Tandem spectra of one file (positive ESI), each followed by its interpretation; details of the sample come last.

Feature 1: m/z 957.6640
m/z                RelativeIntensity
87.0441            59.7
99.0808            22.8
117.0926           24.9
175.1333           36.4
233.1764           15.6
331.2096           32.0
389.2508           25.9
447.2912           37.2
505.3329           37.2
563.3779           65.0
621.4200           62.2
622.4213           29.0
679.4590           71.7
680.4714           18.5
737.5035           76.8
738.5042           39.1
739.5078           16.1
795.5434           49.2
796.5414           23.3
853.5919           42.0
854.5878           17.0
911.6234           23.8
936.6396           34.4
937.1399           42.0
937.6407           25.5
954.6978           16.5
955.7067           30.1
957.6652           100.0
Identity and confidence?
Neutral losses: C2H6O to 911.6234. By mass alone: 99.0808 C6H11O+, 87.0441 C4H7O2+. tR 9.8 min.

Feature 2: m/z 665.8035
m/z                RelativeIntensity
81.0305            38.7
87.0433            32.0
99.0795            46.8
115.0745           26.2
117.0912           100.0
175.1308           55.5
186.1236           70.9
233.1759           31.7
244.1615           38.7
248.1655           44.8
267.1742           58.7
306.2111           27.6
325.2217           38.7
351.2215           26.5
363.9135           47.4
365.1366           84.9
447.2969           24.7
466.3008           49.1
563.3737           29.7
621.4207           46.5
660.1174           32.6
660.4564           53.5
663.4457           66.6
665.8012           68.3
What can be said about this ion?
Reads as inorganic or metal-containing ion. A better scan would help confirm this. tR 9.9 min.

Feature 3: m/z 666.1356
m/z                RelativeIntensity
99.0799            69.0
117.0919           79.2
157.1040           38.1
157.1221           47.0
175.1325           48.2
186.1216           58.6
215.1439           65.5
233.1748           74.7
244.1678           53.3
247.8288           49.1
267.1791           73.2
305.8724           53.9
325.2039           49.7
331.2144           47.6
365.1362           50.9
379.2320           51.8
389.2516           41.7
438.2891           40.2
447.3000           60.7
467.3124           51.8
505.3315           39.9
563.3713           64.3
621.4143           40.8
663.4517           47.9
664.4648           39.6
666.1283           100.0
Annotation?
Ion formula probably C21H30N7O14P2+. A better scan would help confirm this. tR 9.9 min.

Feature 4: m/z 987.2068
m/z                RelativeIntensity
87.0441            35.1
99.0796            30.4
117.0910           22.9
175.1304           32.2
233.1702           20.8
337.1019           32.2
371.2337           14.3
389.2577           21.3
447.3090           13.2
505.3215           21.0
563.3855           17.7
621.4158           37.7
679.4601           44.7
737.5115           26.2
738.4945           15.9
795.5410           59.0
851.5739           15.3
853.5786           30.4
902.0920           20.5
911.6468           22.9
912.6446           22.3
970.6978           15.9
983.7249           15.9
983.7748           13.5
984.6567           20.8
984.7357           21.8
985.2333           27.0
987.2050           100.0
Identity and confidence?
By mass alone: 117.0910 C6H13O2+, 87.0441 C4H7O2+. tR 9.9 min.

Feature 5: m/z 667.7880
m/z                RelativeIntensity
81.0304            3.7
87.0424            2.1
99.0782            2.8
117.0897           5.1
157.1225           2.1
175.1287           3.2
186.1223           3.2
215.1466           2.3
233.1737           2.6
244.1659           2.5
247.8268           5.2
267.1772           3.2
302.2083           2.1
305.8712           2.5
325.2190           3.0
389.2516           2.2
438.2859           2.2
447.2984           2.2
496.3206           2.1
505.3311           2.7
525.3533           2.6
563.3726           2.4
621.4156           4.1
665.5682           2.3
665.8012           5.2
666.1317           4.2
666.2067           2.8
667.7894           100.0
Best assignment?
Reads as inorganic or metal-containing ion. A better scan would help confirm this. tR 9.9 min.

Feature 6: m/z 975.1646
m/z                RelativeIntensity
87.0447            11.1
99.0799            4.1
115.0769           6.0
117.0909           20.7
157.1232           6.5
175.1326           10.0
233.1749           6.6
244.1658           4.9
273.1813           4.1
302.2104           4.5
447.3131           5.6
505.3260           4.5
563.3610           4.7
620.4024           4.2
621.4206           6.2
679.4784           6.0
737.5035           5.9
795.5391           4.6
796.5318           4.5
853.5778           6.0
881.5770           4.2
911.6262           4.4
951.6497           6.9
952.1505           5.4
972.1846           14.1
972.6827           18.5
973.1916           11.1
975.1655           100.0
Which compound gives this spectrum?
By mass alone: 87.0447 C4H7O2+. tR 9.9 min.

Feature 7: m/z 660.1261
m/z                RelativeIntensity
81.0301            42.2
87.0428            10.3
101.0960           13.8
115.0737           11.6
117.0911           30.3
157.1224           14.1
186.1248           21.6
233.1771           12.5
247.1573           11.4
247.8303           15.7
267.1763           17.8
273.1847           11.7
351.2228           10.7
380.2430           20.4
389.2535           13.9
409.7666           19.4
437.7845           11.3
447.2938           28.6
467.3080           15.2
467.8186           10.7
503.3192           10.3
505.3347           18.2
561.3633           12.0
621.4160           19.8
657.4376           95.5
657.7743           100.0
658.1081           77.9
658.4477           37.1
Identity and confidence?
By mass alone: 157.1224 C9H17O2+, 117.0911 C6H13O2+, 101.0960 C6H13O+. tR 9.9 min.

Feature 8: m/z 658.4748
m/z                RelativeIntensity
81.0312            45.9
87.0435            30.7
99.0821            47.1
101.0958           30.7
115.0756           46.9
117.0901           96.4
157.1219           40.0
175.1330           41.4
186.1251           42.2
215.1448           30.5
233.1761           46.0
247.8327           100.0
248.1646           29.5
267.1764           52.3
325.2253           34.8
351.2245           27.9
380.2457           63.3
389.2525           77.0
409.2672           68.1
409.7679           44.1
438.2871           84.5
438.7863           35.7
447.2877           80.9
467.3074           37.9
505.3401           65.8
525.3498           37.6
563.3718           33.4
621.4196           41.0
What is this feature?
By mass alone: 115.0756 C6H11O2+, 87.0435 C4H7O2+. tR 10.0 min.

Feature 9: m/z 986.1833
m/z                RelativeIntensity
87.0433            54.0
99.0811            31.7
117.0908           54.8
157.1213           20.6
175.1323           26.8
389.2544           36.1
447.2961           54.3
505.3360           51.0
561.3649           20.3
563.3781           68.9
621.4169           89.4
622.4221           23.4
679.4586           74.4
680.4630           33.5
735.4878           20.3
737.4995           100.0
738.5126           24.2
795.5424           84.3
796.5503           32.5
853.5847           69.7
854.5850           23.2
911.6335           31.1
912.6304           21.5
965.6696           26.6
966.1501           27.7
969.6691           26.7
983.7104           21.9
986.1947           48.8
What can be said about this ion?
By mass alone: 99.0811 C6H11O+, 87.0433 C4H7O2+. tR 10.0 min.

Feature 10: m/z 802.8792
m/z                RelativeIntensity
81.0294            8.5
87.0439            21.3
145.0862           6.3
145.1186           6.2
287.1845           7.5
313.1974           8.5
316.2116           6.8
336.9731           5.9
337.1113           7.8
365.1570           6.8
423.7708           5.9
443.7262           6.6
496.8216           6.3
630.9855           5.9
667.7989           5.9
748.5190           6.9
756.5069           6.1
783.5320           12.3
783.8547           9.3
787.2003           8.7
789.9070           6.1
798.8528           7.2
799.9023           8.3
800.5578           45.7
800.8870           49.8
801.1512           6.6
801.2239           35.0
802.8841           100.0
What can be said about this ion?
By mass alone: 145.0862 C7H13O3+, 87.0439 C4H7O2+. tR 10.1 min.

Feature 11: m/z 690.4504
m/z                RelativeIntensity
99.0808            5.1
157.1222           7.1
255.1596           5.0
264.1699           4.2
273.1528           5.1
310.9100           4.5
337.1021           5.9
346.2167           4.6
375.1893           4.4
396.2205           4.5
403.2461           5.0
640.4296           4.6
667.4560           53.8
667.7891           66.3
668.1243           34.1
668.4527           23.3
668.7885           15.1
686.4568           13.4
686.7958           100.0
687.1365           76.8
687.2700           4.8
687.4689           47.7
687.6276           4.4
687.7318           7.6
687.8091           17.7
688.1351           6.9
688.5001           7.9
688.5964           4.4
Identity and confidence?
By mass alone: 157.1222 C9H17O2+, 99.0808 C6H11O+. tR 10.1 min.

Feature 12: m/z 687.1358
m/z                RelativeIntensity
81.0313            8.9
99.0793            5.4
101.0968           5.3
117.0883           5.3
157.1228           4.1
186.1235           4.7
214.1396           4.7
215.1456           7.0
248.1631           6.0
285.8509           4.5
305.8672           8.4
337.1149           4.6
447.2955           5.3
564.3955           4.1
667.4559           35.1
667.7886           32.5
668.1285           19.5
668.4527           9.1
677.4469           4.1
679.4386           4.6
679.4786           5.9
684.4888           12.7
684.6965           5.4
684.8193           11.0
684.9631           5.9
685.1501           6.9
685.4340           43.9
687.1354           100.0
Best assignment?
By mass alone: 157.1228 C9H17O2+, 101.0968 C6H13O+. tR 10.1 min.

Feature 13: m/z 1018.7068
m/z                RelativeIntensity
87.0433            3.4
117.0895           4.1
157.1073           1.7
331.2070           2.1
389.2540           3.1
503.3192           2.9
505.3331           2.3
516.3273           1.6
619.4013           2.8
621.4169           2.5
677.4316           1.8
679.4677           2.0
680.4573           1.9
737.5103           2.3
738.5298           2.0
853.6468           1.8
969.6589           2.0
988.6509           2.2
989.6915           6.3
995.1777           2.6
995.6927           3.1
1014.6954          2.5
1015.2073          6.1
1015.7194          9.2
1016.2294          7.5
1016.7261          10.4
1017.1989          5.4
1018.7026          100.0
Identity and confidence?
By mass alone: 157.1073 C6H13N4O+, 87.0433 C4H7O2+. tR 10.1 min.

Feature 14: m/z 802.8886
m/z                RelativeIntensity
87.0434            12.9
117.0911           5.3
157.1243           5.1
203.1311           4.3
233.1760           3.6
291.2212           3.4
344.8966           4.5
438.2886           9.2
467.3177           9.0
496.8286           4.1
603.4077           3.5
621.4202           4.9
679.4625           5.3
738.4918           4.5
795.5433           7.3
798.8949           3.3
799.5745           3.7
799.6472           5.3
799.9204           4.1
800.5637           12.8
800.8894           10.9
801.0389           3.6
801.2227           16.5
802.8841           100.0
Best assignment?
By mass alone: 117.0911 C6H13O2+, 87.0434 C4H7O2+. tR 10.2 min.

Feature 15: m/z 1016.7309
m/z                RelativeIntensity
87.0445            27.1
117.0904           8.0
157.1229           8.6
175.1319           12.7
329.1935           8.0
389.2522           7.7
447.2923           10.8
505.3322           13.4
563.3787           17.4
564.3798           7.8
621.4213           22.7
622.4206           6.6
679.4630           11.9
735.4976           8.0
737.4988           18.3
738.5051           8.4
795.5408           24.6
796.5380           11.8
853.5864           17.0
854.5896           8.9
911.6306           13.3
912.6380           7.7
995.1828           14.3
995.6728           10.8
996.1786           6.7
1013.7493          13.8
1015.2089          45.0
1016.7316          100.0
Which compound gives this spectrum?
By mass alone: 157.1229 C9H17O2+, 87.0445 C4H7O2+. tR 10.2 min.

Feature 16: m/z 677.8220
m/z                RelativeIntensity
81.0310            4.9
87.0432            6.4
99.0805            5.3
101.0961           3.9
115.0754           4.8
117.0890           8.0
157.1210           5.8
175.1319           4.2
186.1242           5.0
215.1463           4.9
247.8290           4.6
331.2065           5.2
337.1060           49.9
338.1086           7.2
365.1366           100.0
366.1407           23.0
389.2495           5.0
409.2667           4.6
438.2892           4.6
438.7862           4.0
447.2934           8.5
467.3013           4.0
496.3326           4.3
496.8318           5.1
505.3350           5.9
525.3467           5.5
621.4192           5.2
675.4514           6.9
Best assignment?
By mass alone: 99.0805 C6H11O+, 87.0432 C4H7O2+. tR 10.2 min.

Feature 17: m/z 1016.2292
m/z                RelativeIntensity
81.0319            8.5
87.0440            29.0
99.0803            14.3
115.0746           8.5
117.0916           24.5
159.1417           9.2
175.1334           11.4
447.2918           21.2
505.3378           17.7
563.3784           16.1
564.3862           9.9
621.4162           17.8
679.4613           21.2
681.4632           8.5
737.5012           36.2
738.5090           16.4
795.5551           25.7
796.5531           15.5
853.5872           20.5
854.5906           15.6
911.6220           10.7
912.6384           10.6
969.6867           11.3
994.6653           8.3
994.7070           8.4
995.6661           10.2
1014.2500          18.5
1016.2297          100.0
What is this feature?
By mass alone: 117.0916 C6H13O2+, 87.0440 C4H7O2+. tR 10.2 min.

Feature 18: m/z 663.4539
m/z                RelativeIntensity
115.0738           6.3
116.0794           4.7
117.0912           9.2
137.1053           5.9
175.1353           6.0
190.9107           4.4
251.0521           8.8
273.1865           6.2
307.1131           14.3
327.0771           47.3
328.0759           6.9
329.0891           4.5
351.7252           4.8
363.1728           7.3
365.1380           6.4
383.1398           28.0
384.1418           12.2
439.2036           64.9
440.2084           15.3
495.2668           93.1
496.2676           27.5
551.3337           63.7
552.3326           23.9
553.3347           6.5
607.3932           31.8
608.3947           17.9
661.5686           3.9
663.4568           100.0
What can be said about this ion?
Likely Tris(2,4-di-tert-butylphenyl)phosphate, CC(C)(C)c1ccc(OP(=O)(Oc2ccc(C(C)(C)C)cc2C(C)(C)C)Oc2ccc(C(C)(C)C)cc2C(C)(C)C)c(C(C)(C)C)c1 (C42H63O4P, [M+H]+). Class: Organic phosphoric acids and derivatives. tR 10.3 min.
Structure candidates for C42H63O4P [M+H]+, most likely first: Tris(2,4-di-tert-butylphenyl)phosphate, CC(C)(C)c1ccc(OP(=O)(Oc2ccc(C(C)(C)C)cc2C(C)(C)C)Oc2ccc(C(C)(C)C)cc2C(C)(C)C)c(C(C)(C)C)c1 (81%); something else (19%)
Annotated peaks: 307.1131 C23H15O+; 327.0771 C18H16O4P+; 383.1398 C22H24O4P+; 439.2036 C26H32O4P+; 495.2668 C30H40O4P+; 552.3326 C34H49O4P+•; 607.3932 C38H56O4P+ (loss of C4H8); 608.3947 C38H57O4P+•; 663.4568 precursor

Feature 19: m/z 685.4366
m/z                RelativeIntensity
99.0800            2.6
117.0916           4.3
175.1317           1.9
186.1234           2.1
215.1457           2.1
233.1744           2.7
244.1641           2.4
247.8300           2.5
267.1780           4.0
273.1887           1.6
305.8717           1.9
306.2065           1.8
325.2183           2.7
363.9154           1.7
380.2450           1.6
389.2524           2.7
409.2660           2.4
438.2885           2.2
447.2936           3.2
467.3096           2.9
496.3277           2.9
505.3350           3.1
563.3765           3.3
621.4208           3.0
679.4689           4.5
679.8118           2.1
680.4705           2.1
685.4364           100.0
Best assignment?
Ion formula probably C42H63NaO4P+. Another ion of the same compound would help confirm this. tR 10.3 min.

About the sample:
Species: Homo sapiens
MS platform: maXis
Material: feces
Dataset: Danone fermentation study
